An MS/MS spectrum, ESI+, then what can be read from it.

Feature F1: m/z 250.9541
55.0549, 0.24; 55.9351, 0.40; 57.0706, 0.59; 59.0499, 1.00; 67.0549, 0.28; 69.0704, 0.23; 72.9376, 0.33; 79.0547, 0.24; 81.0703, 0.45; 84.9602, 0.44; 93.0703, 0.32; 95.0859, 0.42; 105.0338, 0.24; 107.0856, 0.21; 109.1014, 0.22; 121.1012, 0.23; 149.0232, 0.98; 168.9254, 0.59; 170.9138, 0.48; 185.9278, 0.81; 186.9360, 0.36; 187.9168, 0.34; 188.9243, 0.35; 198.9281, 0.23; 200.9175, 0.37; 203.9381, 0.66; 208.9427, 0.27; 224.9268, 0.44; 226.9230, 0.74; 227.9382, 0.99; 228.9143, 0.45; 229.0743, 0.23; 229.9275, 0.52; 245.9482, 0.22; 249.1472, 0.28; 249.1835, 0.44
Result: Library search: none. Formula: undetermined. Observed at 1.5 min.

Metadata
MS platform: Q Exactive
Run type: blank
Method: C8 column, positive mode, Q Exactive
Title: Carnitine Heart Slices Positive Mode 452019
